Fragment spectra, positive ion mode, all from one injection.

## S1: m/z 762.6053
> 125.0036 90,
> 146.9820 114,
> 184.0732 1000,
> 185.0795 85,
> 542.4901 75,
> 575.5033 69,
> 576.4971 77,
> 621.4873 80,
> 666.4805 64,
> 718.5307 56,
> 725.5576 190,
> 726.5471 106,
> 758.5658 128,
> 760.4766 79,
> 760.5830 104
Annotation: Tentative composition C42H85NO8P+. Likely class: Glycerophospholipids. Elutes at 933 s.
Peak formulas, by exact mass: 621.4873 C34H70O7P+

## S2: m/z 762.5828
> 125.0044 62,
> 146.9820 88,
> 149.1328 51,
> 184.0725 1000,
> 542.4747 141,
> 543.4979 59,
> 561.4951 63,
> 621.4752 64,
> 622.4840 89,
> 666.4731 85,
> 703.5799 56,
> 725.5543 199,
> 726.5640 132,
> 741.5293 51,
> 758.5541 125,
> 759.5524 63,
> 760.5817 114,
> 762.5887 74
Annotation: Neutral losses: 2 H2O to 726.5640. Small ions: 149.1328 C11H17+. No confident formula. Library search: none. Elutes at 937 s.

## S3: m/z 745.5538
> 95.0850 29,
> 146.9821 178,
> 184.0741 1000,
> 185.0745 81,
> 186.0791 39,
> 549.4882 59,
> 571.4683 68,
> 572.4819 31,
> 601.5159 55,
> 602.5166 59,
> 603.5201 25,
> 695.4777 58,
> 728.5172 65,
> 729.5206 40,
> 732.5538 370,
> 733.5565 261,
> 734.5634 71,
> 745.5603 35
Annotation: Tentative composition C41H79NO8P+. Elutes at 967 s.

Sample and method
Organism or sample type: Homo sapiens
Acquired on: maXis
Material: lung tissue
Clinical group: cystic fibrosis
Extract: ethyl acetate:methanol:water 2:2:1
Study: Cystic Fibrosis Human lung tissue
Keywords: cystic fibrosis, human tissue, lung
